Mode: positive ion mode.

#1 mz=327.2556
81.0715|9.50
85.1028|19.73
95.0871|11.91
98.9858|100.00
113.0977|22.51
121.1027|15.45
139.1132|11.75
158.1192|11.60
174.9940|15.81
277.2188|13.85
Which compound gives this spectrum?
Ion C19H35O4+, likely [M+H]+ of C19H34O4; structure open. Much of the strong signal is not assigned to this ion. It comes off at 10.1 min.

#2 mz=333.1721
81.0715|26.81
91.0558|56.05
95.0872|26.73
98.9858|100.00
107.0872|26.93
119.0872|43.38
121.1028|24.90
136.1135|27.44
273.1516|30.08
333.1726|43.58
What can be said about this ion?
Ion formula probably C19H25O5+. This ion alone may not settle the call. It comes off at 10.0 min.
Annotated peaks: 333.1726 C19H25O5+ precursor | 273.1516 C17H21O3+ | 119.0872 C9H11+ | 107.0872 C8H11+ | 95.0872 C7H11+ | 91.0558 C7H7+ | 81.0715 C6H9+

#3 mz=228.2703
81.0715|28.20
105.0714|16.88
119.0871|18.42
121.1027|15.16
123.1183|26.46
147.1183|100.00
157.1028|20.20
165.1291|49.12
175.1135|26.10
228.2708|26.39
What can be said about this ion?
Ion formula probably C15H34N+. This spectrum alone may not be enough to confirm it. Much of the strong signal is not assigned to this ion. It comes off at 10.1 min.

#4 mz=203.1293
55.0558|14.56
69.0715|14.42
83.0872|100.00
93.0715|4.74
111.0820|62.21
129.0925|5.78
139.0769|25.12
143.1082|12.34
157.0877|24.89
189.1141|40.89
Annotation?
Tentatively 8-ethoxy-8-oxooctanoic acid, CCOC(=O)CCCCCCC(=O)O (C10H18O4, [M+H]+). It comes off at 10.0 min.
Structure candidates for C10H18O4 [M+H]+, most likely first: 8-ethoxy-8-oxooctanoic acid, CCOC(=O)CCCCCCC(=O)O (66%) | Sebacic acid, O=C(O)CCCCCCCCC(=O)O (4%) | something else (30%)
Annotated peaks: 189.1141 C9H17O4+ | 157.0877 C8H13O3+ | 143.1082 C8H15O2+ | 139.0769 C8H11O2+ | 129.0925 C7H13O2+ | 111.0820 C7H11O+ | 93.0715 C7H9+ | 83.0872 C6H11+ | 69.0715 C5H9+ | 55.0558 C4H7+

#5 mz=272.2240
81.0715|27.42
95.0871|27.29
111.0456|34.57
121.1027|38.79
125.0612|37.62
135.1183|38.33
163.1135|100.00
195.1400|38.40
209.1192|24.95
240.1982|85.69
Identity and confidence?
Composition C15H30NO3+; not identified further. It comes off at 9.9 min.
Annotated peaks: 240.1982 C14H26NO2+ | 195.1400 C12H19O2+ | 135.1183 C10H15+ | 125.0612 C7H9O2+ | 111.0456 C6H7O2+ | 95.0871 C7H11+ | 81.0715 C6H9+

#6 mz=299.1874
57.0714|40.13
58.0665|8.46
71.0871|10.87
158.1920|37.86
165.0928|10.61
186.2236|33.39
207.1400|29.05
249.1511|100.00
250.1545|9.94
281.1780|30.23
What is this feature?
Ion C16H27O5+, likely [M+H]+ of C16H26O5; structure open. It comes off at 9.9 min.
Annotated peaks: 281.1780 C16H25O4+ | 249.1511 C15H21O3+ | 207.1400 C13H19O2+ | 165.0928 C10H13O2+ | 71.0871 C5H11+ | 57.0714 C4H9+

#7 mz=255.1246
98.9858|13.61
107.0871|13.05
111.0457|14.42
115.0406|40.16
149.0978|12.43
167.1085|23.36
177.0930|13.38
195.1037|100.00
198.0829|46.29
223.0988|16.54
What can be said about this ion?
Ion C13H19O5+, likely [M+H]+ of C13H18O5; structure open. It comes off at 9.9 min.
Annotated peaks: 223.0988 C12H15O4+ | 195.1037 C11H15O3+ | 177.0930 C11H13O2+ | 167.1085 C10H15O2+ | 149.0978 C10H13O+ | 115.0406 C5H7O3+ | 111.0457 C6H7O2+ | 107.0871 C8H11+

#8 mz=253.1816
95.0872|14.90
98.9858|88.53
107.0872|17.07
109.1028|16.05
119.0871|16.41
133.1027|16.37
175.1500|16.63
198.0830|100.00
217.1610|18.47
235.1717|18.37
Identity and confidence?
Composition C15H25O3+; not identified further. It comes off at 9.9 min.
Annotated peaks: 235.1717 C15H23O2+ | 217.1610 C15H21O+ | 175.1500 C13H19+ | 119.0871 C9H11+ | 109.1028 C8H13+ | 107.0872 C8H11+ | 95.0872 C7H11+

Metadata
Listed for the study as a whole: Synechococcus, environmental samples
Mass spectrometer: Q Exactive
Method: Pos mode, MS2
Material: marine DOM
Study: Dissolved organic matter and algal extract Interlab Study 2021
Keywords: Marine water, Phytoplankton
